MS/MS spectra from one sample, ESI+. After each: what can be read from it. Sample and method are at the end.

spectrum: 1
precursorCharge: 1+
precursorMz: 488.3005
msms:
  57.0705: 108  # C4H9+
  74.0970: 999  # C4H12N+
  119.0857: 277  # C9H11+
  135.0806: 57  # C9H11O+
Tentative composition C28H42NO6+. This scan alone may not settle the call. Retention time: 317 s.

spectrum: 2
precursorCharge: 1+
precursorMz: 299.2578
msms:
  57.0342: 432  # C3H5O+
  57.0705: 999  # C4H9+
  69.0705: 378  # C5H9+
  71.0861: 750  # C5H11+
  81.0704: 366  # C6H9+
  83.0860: 238  # C6H11+
  85.1016: 437  # C6H13+
  95.0859: 481  # C7H11+
  109.1014: 248  # C8H13+
  299.2578: 677  # C18H35O3+ (precursor)
A weak lead: MG 15:0, C18H36O4, [M+H-H2O]+. Retention time: 319 s.

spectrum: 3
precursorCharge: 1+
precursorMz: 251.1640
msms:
  57.0705: 999  # C4H9+ (*C(C)(C)C)
  78.1062: 45
  81.0704: 68  # C6H9+
  139.0389: 192  # C7H7O3+
  150.9735: 49
  152.8486: 48
  195.1014: 791  # C11H15O3+ (*c1cc(C(=O)O)cc(C(C)(C)C)c1O)
  251.1643: 619  # C15H23O3+ (precursor)
[M+H]+ of C15H22O3, probably 3,5-Di-Tert-Butyl-4-Hydroxybenzoic Acid, CC(C)(C)c1cc(C(=O)O)cc(C(C)(C)C)c1O. Retention time: 319 s.
Candidates for C15H22O3 [M+H]+, with the chance of each: 0.70 3,5-Di-Tert-Butyl-4-Hydroxybenzoic Acid, CC(C)(C)c1cc(C(=O)O)cc(C(C)(C)C)c1O | 0.30 not listed

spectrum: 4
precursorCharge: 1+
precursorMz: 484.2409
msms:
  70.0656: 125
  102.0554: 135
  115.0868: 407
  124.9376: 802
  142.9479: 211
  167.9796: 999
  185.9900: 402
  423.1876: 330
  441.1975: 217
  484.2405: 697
Low-mass fragments fit 115.0868 C5H11N2O+, 102.0554 C4H8NO2+, 70.0656 C4H8N+. Retention time: 320 s.

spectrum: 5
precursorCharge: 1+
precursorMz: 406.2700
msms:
  57.0706: 65  # C4H9+
  74.0969: 165  # C4H12N+
  85.1018: 58  # C6H13+
  165.0546: 999  # C9H9O3+
  239.7995: 47
  333.1792: 110
Tentative composition C22H36N3O4+. Retention time: 321 s.

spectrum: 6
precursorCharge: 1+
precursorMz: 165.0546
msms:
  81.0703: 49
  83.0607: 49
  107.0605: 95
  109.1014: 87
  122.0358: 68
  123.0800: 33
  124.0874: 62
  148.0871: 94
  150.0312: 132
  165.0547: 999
Ion formula C9H9O3+; adduct and structure open. May be an in-source fragment. Retention time: 321 s.

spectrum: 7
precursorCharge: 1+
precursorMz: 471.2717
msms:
  57.0341: 120  # C3H5O+
  57.0705: 314  # C4H9+
  69.0705: 139  # C5H9+
  71.0862: 292  # C5H11+
  81.0705: 165  # C6H9+
  83.0860: 100  # C6H11+
  85.1018: 135  # C6H13+
  95.0859: 205  # C7H11+
  123.1168: 93  # C9H15+
  299.2580: 999  # C18H35O3+
Likely the lipid LPG 15:0 (C21H43O9P, [M+H]+). Retention time: 323 s.

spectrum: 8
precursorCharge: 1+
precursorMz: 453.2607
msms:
  57.0706: 303  # C4H9+
  69.0704: 191  # C5H9+
  71.0861: 259  # C5H11+
  81.0704: 195  # C6H9+
  83.0861: 141  # C6H11+
  95.0859: 238  # C7H11+
  98.9845: 293  # H4O4P+
  155.0103: 769  # C3H8O5P+
  218.0492: 167
  299.2580: 999  # C18H35O3+
Tentative composition C21H42O8P+. Retention time: 323 s.

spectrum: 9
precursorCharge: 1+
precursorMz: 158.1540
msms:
  55.0550: 292  # C4H7+
  69.0705: 532  # C5H9+
  70.0658: 317  # C4H8N+
  72.0814: 382  # C4H10N+
  84.0810: 274  # C5H10N+
  97.0079: 381
  102.0917: 284  # C5H12NO+
  113.0601: 320
  125.0026: 999
  158.1538: 976  # C9H20NO+ (precursor)
Ion C9H20NO+, likely [M+H]+ of C9H19NO; structure open. Retention time: 323 s.
Candidates for C9H19NO [M+H]+, with the chance of each: 0.35 1-Hydroxy-2,2,6,6-tetramethylpiperidine, CC1(C)CCCC(C)(C)N1O | 0.05 1-nitrosononane, CCCCCCCCCN=O (in silico) | 0.04 7-methyl-1-nitrosooctane, CC(C)CCCCCCN=O | 0.56 not listed

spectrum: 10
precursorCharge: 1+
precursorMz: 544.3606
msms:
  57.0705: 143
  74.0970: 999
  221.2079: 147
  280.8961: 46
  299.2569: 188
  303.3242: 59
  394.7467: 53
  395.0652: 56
Low-mass fragments fit 74.0970 C4H12N+, 57.0705 C4H9+. Retention time: 323 s.

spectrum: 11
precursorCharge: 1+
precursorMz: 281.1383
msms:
  58.0458: 115
  69.0339: 125  # C4H5O+
  73.0473: 164
  91.0576: 180
  107.0853: 288  # C8H11+
  107.1147: 110
  133.0648: 999  # C9H9O+
  135.0802: 333  # C9H11O+
  220.1858: 464
  266.9978: 322
Ion C15H21O5+, likely [M+H]+ of C15H20O5; structure open. Retention time: 324 s.

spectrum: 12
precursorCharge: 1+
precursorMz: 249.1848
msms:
  71.0498: 195  # C4H7O+
  121.1013: 320  # C9H13+
  133.0649: 196  # C9H9O+
  135.1171: 72  # C10H15+
  149.0959: 39  # C10H13O+
  163.1126: 65  # C11H15O+
  179.1433: 380  # C12H19O+
  224.8427: 50
  231.1737: 114  # C16H23O+
  249.1848: 999  # C16H25O2+ (precursor)
Ion C16H25O2+, likely [M+H]+ of C16H24O2; structure open. Retention time: 325 s.

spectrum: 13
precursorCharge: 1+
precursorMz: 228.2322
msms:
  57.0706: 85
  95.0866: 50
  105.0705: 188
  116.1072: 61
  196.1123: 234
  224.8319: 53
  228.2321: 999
Tentative composition C14H30NO+. Retention time: 327 s.

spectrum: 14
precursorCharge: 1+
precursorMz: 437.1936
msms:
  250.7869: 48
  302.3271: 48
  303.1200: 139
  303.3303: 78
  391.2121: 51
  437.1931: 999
Tentative composition C24H30NaO6+. Retention time: 332 s.

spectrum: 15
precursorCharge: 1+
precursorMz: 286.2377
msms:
  57.0706: 82  # C4H9+
  71.0862: 120  # C5H11+
  85.1018: 64  # C6H13+
  86.0969: 999  # C5H12N+
  95.0861: 44  # C7H11+
  132.1020: 468  # C6H14NO2+
[M+H]+ of C16H31NO3; a weak lead is 2-(decanoylamino)hexanoic acid, CCCCCCCCCC(=O)NC(CCCC)C(=O)O or something close to it. Retention time: 333 s.
Candidates for C16H31NO3 [M+H]+, with the chance of each: 0.30 Leu-C10:0, CCCCCCCCCC(=O)NC(CC(C)C)C(=O)O | 0.04 2-(decanoylamino)hexanoic acid, CCCCCCCCCC(=O)NC(CCCC)C(=O)O | 0.03 2-(decanoylamino)-3-methylpentanoic acid, CCCCCCCCCC(=O)NC(C(=O)O)C(C)CC (in silico) | 0.63 not listed

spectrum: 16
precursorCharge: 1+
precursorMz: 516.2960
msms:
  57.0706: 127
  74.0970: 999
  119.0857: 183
Low-mass fragments fit 119.0857 C9H11+, 74.0970 C4H12N+. Ranked ion formulas (unconfirmed): C29H42NO7+, score 0.49. Retention time: 333 s.

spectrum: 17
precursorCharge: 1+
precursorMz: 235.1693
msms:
  57.0706: 627  # C4H9+ (*C(C)(C)C)
  75.9068: 45
  95.0855: 76  # C7H11+
  121.1008: 61  # C9H13+
  179.1067: 429  # C11H15O2+ (*c1cc(C=O)cc(C(C)(C)C)c1O)
  217.1957: 59
  235.1692: 999  # C15H23O2+ (precursor)
[M+H]+ of C15H22O2, probably 3,5-Ditert-butyl-4-hydroxybenzaldehyde, CC(C)(C)c1cc(C=O)cc(C(C)(C)C)c1O. Retention time: 338 s.
Candidates for C15H22O2 [M+H]+, with the chance of each: 0.86 3,5-Ditert-butyl-4-hydroxybenzaldehyde, CC(C)(C)c1cc(C=O)cc(C(C)(C)C)c1O | 0.06 3,5-Di-tert-butylsalicylaldehyde, CC(C)(C)c1cc(C=O)c(O)c(C(C)(C)C)c1 | 0.08 not listed

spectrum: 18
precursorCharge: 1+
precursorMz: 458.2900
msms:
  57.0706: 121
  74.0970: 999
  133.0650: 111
Ranked ion formulas (unconfirmed): C27H40NO5+, score 0.69. If C27H40NO5+: fragment formulas: 133.0650 C9H9O+, 74.0970 C4H12N+, 57.0706 C4H9+. Retention time: 339 s.

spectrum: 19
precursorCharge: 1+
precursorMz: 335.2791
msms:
  57.0706: 350  # C4H9+
  71.0861: 290  # C5H11+
  85.1017: 361  # C6H13+
  89.0601: 999
  107.0706: 52  # C4H11O3+
  133.0860: 181
  195.1235: 49  # C8H19O5+
[M+H]+ of C18H38O5; a weak lead is 2-[2-[2-(2-decoxyethoxy)ethoxy]ethoxy]ethanol, CCCCCCCCCCOCCOCCOCCOCCO or something close to it. Retention time: 340 s.
Candidates for C18H38O5 [M+H]+, with the chance of each: 0.70 2-[2-[2-(2-decoxyethoxy)ethoxy]ethoxy]ethanol, CCCCCCCCCCOCCOCCOCCOCCO | 0.30 not listed

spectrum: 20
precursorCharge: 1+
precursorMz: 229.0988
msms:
  57.0705: 443  # C4H9+
  78.9947: 53
  91.0547: 60  # C7H7+
  95.0496: 395
  173.0362: 999  # C7H10O3P+
  181.0967: 107
  219.8902: 87
  229.0993: 71  # C11H18O3P+ (precursor)
Ion C11H18O3P+, likely [M+H]+ of C11H17O3P; structure open. Likely class: Benzene and substituted derivatives. Retention time: 341 s.
Candidates for C11H17O3P [M+H]+, with the chance of each: 0.10 (4-tert-butylphenoxy)-methylphosphinic acid, CC(C)(C)c1ccc(OP(C)(=O)O)cc1 | 0.05 [butoxy(methyl)phosphoryl]oxybenzene, CCCCOP(C)(=O)Oc1ccccc1 | 0.85 not listed

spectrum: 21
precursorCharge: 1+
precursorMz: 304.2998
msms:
  57.0705: 56  # C4H9+
  58.0657: 232  # C3H8N+
  80.0502: 175  # C5H6N+
  91.0547: 559  # C7H7+
  97.1319: 35
  212.2369: 234  # C14H30N+
  224.8326: 60
  224.8554: 41
  259.0616: 35
  304.2994: 999  # C21H38N+ (precursor)
[M]+ of C21H38N; a weak lead is Benzododecinium, CCCCCCCCCCCC[N+](C)(C)Cc1ccccc1 or something close to it. Retention time: 342 s.
Candidates for C21H38N [M]+, with the chance of each: 0.68 Benzododecinium, CCCCCCCCCCCC[N+](C)(C)Cc1ccccc1 | 0.06 Cetylpyridinium, CCCCCCCCCCCCCCCC[n+]1ccccc1 | 0.26 not listed

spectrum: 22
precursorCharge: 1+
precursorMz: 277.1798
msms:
  57.0706: 194  # C4H9+
  179.1067: 163  # C11H15O2+
  235.1691: 999  # C15H23O2+
  277.1797: 487  # C17H25O3+ (precursor)
[M+H]+ of C17H24O3; a weak lead is (2,6-ditert-butyl-4-formylphenyl) acetate, CC(=O)Oc1c(C(C)(C)C)cc(C=O)cc1C(C)(C)C or something close to it. Retention time: 344 s.
Candidates for C17H24O3 [M+H]+, with the chance of each: 0.31 (2,6-ditert-butyl-4-formylphenyl) acetate, CC(=O)Oc1c(C(C)(C)C)cc(C=O)cc1C(C)(C)C | 0.05 (2,4-ditert-butyl-6-formylphenyl) acetate, CC(=O)Oc1c(C=O)cc(C(C)(C)C)cc1C(C)(C)C | 0.03 (3,6-ditert-butyl-2-formylphenyl) acetate, CC(=O)Oc1c(C(C)(C)C)ccc(C(C)(C)C)c1C=O | 0.03 CC(=O)OC=C1C=C(C(C)(C)C)C(=O)C(C(C)(C)C)=C1 | 0.58 not listed

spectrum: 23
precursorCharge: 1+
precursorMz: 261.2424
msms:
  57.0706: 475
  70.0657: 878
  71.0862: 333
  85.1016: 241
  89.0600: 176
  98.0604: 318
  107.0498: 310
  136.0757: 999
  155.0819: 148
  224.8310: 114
Low-mass fragments fit 89.0600 C4H9O2+, 85.1016 C6H13+, 71.0862 C5H11+. Often a marker: 89.0600 (polyethylene glycol unit); isomers are possible. Retention time: 344 s.

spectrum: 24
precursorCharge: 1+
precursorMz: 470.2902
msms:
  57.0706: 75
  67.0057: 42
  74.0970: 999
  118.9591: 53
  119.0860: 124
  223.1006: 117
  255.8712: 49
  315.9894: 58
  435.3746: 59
Low-mass fragments fit 119.0860 C9H11+, 74.0970 C4H12N+. Retention time: 345 s.

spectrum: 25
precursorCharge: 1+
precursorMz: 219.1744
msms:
  57.0706: 157  # C4H9+
  82.9453: 233
  90.9768: 52
  107.0861: 47  # C8H11+
  121.1011: 78  # C9H13+
  135.0804: 52  # C9H11O+
  137.0960: 51  # C9H13O+
  163.1123: 69  # C11H15O+
  203.1434: 140  # C14H19O+
  219.1742: 999  # C15H23O+ (precursor)
Ion formula C15H23O+; adduct and structure open. Retention time: 346 s.
Candidates, with the chance of each: 0.30 3,5-Di-tert-butyl-4-hydroxybenzyl alcohol, CC(C)(C)c1cc(CO)cc(C(C)(C)C)c1O as [M+H-H2O]+ | 0.09 3,5-Di-tert-butylbenzaldehyde, CC(C)(C)c1cc(C=O)cc(C(C)(C)C)c1 as [M+H]+ | 0.03 C=C1C=C(C(C)(C)C)C(=O)C(C(C)(C)C)=C1 as [M+H]+ | 0.58 not listed

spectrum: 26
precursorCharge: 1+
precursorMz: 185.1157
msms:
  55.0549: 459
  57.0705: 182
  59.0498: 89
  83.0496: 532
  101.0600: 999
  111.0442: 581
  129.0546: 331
Low-mass fragments fit 129.0546 C6H9O3+, 111.0442 C6H7O2+, 101.0600 C5H9O2+. Retention time: 346 s.

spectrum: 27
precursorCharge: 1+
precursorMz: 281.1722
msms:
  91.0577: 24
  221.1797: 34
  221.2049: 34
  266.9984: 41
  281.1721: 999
Reads as siloxane background ion. This scan alone may not settle the call. Retention time: 347 s.

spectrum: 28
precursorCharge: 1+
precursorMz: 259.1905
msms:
  55.0550: 134  # C4H7+
  57.0705: 307  # C4H9+
  71.0861: 133  # C5H11+
  83.0497: 189  # C5H7O+
  101.0601: 978  # C5H9O2+
  111.0443: 999  # C6H7O2+
  129.0547: 886  # C6H9O3+
  147.0652: 327  # C6H11O4+
  149.0956: 95
  185.1168: 101  # C10H17O3+
Likely Mono(2-ethylhexyl) adipate, CCCCC(CC)COC(=O)CCCCC(=O)O or a close isomer (C14H26O4, [M+H]+). Retention time: 347 s.
Candidates for C14H26O4 [M+H]+, with the chance of each: 0.39 Mono(2-ethylhexyl) adipate, CCCCC(CC)COC(=O)CCCCC(=O)O | 0.04 Diisobutyl adipate, CC(C)COC(=O)CCCCC(=O)OCC(C)C | 0.57 not listed

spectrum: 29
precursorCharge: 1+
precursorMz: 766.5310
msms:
  57.0705: 155  # C4H9+
  71.0862: 521  # C5H11+
  85.1016: 281  # C6H13+
  87.0442: 196  # C4H7O2+
  89.0602: 999  # C4H9O2+
  121.0643: 142  # C8H9O+
  133.0863: 444  # C6H13O3+
  177.1108: 115
  247.2054: 254  # C17H27O+
  291.2304: 218
[M+NH4]+ of C39H72O13; a weak lead is CCCCCCCCCc1ccc(OCCOCCOCCOCCOCCOCCOCCOCCOCCOCCOCCOCCO)cc1 or something close to it. Retention time: 347 s.
Candidates for C39H72O13 [M+NH4]+, with the chance of each: 0.34 CCCCCCCCCc1ccc(OCCOCCOCCOCCOCCOCCOCCOCCOCCOCCOCCOCCO)cc1 | 0.10 CCCCCCC(C)(C)c1ccc(OCCOCCOCCOCCOCCOCCOCCOCCOCCOCCOCCOCCO)cc1 | 0.06 CCC(C)CCC(CC)c1ccc(OCCOCCOCCOCCOCCOCCOCCOCCOCCOCCOCCOCCO)cc1 | 0.03 CCCCC(CCCC)c1ccc(OCCOCCOCCOCCOCCOCCOCCOCCOCCOCCOCCOCCO)cc1 | 0.47 not listed

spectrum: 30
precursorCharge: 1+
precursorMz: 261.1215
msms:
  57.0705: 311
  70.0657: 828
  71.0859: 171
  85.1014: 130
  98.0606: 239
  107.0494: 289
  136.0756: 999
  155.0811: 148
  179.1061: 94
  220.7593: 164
Low-mass fragments fit 136.0756 C8H10NO+, 107.0494 C7H7O+, 98.0606 C5H8NO+, 85.1014 C6H13+, 71.0859 C5H11+, 70.0657 C4H8N+. Often a marker: 136.0756 (tyrosine immonium), 70.0657 (proline immonium); isomers are possible. Retention time: 348 s.

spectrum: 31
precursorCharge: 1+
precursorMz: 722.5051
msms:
  57.0704: 154  # C4H9+
  71.0861: 375  # C5H11+
  85.1017: 233  # C6H13+
  87.0445: 221  # C4H7O2+
  89.0602: 999  # C4H9O2+
  121.0645: 134  # C8H9O+
  133.0860: 433  # C6H13O3+
  177.1116: 103  # C8H17O4+
  247.2057: 193  # C17H27O+
  291.2311: 197
[M+NH4]+ of C37H68O12; a weak lead is CCCCCCCCCc1ccc(OCCOCCOCCOCCOCCOCCOCCOCCOCCOCCOCCO)cc1 or something close to it. Retention time: 348 s.
Candidates for C37H68O12 [M+NH4]+, with the chance of each: 0.37 CCCCCCCCCc1ccc(OCCOCCOCCOCCOCCOCCOCCOCCOCCOCCOCCO)cc1 | 0.11 CCCCCCC(C)(C)c1ccc(OCCOCCOCCOCCOCCOCCOCCOCCOCCOCCOCCO)cc1 | 0.06 CCC(C)CCC(CC)c1ccc(OCCOCCOCCOCCOCCOCCOCCOCCOCCOCCOCCO)cc1 | 0.46 not listed

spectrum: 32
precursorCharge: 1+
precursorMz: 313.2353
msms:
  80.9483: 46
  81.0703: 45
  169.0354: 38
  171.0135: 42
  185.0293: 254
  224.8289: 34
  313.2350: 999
Ion formula C16H34NaO4+; adduct and structure open. Another ion of the same compound would help confirm this. Retention time: 349 s.

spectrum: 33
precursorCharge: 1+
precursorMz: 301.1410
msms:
  84.0814: 157  # C5H10N+
  107.8518: 34
  110.9050: 37
  139.1700: 39
  245.0776: 74  # C10H9N6O2+
  301.1408: 999  # C14H17N6O2+ (precursor)
Tentative composition C14H17N6O2+. Retention time: 349 s.

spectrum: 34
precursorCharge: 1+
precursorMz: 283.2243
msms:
  57.0510: 27
  57.0705: 73  # C4H9+
  69.0704: 101  # C5H9+
  83.0862: 30  # C6H11+
  89.0598: 34
  227.0825: 157
  283.2243: 999  # C15H32NaO3+ (precursor)
Tentative composition C15H32NaO3+. This scan alone may not settle the call. Retention time: 349 s.

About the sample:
Organism: Bacillus subtilis
Acquired on: Q Exactive HF
Preparation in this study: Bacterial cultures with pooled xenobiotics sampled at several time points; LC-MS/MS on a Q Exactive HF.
Sample metadata: time: time point 7; method: Q Exactive HF
Data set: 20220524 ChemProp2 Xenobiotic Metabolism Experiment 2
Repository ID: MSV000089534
